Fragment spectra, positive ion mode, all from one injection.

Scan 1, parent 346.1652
strong (>30%): 346.1652 [C19H24NO5+ precursor]
medium (5-30%): 285.1362 [C17H19NO3+•] 246.1128 [C14H16NO3+] 186.0920 [C12H12NO+] 101.0599 [C5H9O2+] 55.0548 [C4H7+] 286.1394 185.0840 [C12H11NO+•]
weak (<5%): 284.1283 [C17H18NO3+ (loss of C2H6O2)] 151.0755 [C9H11O2+] 136.0760 [C8H10NO+] 247.1157 83.0493 [C5H7O+] 168.0810 [C12H10N+] 72.0810 [C4H10N+] 91.8921 187.0949 86.0964 61.9962 247.8169 92.9104 100.0363
ID: Ion formula probably C19H24NO5+. This scan alone may not settle the call. RT 69 s.

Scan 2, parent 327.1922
strong (>30%): 327.1918 [C16H27N2O5+ precursor]
medium (5-30%): 209.1285 [C11H17N2O2+] 109.0763 [C6H9N2+]
weak (<5%): 186.1237 101.0598 [C5H9O2+] 169.0500 [C8H9O4+] 227.1392 [C11H19N2O3+] 70.0654 [C4H8N+] 87.0442 [C4H7O2+] 167.0816 [C8H11N2O2+] 299.0095 86.0966 [C5H12N+] 287.9499 112.0758 [C6H10NO+] 299.1721 [C15H25NO5+•] 159.9941 89.0598 [C4H9O2+] 163.1096 116.8616 171.8407 138.8300 91.0859 [C3H11N2O+] 63.0306 58.9473 53.0156
ID: Likely formula C16H26N2O5 ([M+H]+, ion C16H27N2O5+). This scan alone may not settle the call. RT 68 s.
Possible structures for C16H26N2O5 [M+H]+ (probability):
- CCN(CC)C1C2OCC(O2)C(NCc2ccc(CO)o2)C1O (17%)
- other (83%)

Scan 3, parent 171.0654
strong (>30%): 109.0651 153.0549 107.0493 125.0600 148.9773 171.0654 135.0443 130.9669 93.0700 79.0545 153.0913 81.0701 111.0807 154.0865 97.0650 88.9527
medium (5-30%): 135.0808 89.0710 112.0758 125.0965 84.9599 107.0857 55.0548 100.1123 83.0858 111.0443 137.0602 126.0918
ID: Losses from the precursor: H2O to 153.0549, 2 H2O to 135.0443, CH2O2 to 125.0600, CH2O2 + H2O to 107.0493. Fragments with one fitting formula: 153.0549 C8H9O3+, 125.0600 C7H9O2+, 111.0807 C7H11O+, 111.0443 C6H7O2+, 109.0651 C7H9O+, 107.0493 C7H7O+, 97.0650 C6H9O+, 93.0700 C7H9+, 89.0710 C3H9N2O+, 83.0858 C6H11+, 81.0701 C6H9+, 79.0545 C6H7+, 55.0548 C4H7+. No formula scored well. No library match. RT 70 s.

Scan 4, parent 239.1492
strong (>30%): 89.0598 [C4H9O2+] 133.0863 [C6H13O3+]
medium (5-30%): 142.0503 101.0599 [C5H9O2+] 114.0553 143.0536 239.1494 [C10H23O6+ precursor] 195.1234 [C8H19O5+ (loss of C2H4O)] 203.0921 121.0650 [C8H9O+] 147.0655
weak (<5%): 223.1445 84.0446 181.0499 105.0338 [C7H5O+] 163.0757 60.0813 59.0497 118.0866 177.1126 109.0651 134.0895 87.0443 123.0807 90.0632 151.0969 223.0943 115.0587
ID: Tentatively pentaethylene glycol, OCCOCCOCCOCCOCCO (C10H22O6, [M+H]+). Likely class: Organooxygen compounds. RT 67 s.
Possible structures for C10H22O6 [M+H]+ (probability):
- pentaethylene glycol, OCCOCCOCCOCCOCCO (50%)
- other (50%)

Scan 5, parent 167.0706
strong (>30%): 84.9599 149.0600 [C9H9O2+ (loss of H2O)]
medium (5-30%): 109.0650 [C7H9O+ (loss of C2H2O2)] 125.0600 [C7H9O2+ (loss of C2H2O)] 167.0705 [C9H11O3+ precursor] 107.0857 85.0650 [C5H9O+ (loss of C4H2O2)] 102.9704 123.0807 [C8H11O+ (loss of CO2)] 81.0701 [C6H9+ (loss of C3H2O3)] 121.0651 [C8H9O+ (loss of CH2O2)] 125.0964 121.1015 93.0700 [C7H9+ (loss of C2H2O3)] 95.0856 [C7H11+ (loss of C2O3)] 120.0811 97.0650 [C6H9O+ (loss of C3H2O2)] 91.0543 [C7H7+ (loss of C2H4O3)] 79.0545 [C6H7+ (loss of C3H4O3)] 97.0285 [C5H5O2+ (loss of C4H6O)] 149.0964 111.0807 [C7H11O+ (loss of C2O2)]
weak (<5%): 131.0859 139.0758 [C8H11O2+ (loss of CO)] 125.9866 143.9971 150.0633 97.1013
ID: Likely formula C9H10O3 ([M+H]+, ion C9H11O3+). RT 69 s.
Possible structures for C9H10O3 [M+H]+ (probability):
- 3-phenyllactic acid, O=C(O)C(O)Cc1ccccc1 (6%)
- 3-[5-(hydroxymethyl)furan-2-yl]-2-methylprop-2-enal, CC(C=O)=Cc1ccc(CO)o1 (4%)
- other (90%)

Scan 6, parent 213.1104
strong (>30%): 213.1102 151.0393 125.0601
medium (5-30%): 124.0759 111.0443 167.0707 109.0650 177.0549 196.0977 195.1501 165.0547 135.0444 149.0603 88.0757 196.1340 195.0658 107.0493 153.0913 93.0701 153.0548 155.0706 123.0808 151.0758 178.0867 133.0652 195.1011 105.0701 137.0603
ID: Ion formula probably C9H18NaO4+. This spectrum alone may not be enough to confirm it. RT 66 s.

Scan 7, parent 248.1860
strong (>30%): 149.1077 101.0600 [C5H9O2+] 167.1069 [C10H15O2+ (loss of C2H11NO2)] 85.0650 [C5H9O+] 55.0548 [C4H7+]
medium (5-30%): 231.1135 188.0713 230.1390 156.1022 107.0856 [C8H11+] 185.1179 [C10H17O3+ (loss of C2H9NO)] 100.0756 83.0494 [C5H7O+] 132.0813 146.0604 130.0864 121.1014 [C9H13+] 111.0807 [C7H11O+] 160.0508 109.0650 [C7H9O+] 224.9274 112.0759 195.1018 99.0442 [C5H7O2+] 215.1278 126.0554 125.0605 [C7H9O2+] 117.9878
ID: Likely formula C12H22O4 ([M+NH4]+, ion C12H26NO4+). This scan alone may not settle the call. RT 67 s.

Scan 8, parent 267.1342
strong (>30%): 267.1344 [C13H19N2O4+ precursor] 167.0819 [C8H11N2O2+]
medium (5-30%): 55.0548 [C4H7+] 101.0600 [C5H9O2+] 74.0604 [C3H8NO+] 168.0849 113.9641 251.1393 83.0494 [C5H7O+] 125.0713 [C6H9N2O+] 166.0865 [C9H12NO2+] 59.0496 [C3H7O+] 193.0176 151.0866 [C8H11N2O+] 149.0596 [C9H9O2+]
weak (<5%): 120.0810 [C8H10N+] 207.1135 [C11H15N2O2+ (loss of C2H4O2)] 169.0970 [C8H13N2O2+ (loss of C5H6O2)] 73.0288 [C3H5O2+] 114.0919 [C6H12NO+] 195.1240 102.0635 109.0648 [C7H9O+] 89.0599 234.7590 126.0551 250.1442 106.9762
ID: Ion formula probably C13H19N2O4+. RT 70 s.

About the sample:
Organism or sample type: Homo sapiens
MS platform: Q Exactive
Study design: Untargeted LC-MS metabolomics of human stool samples from an Alzheimer's disease research center cohort.
Material: stool
Title: U19 Stanford ADRC Samples
Keywords: metabolomics, stool samples
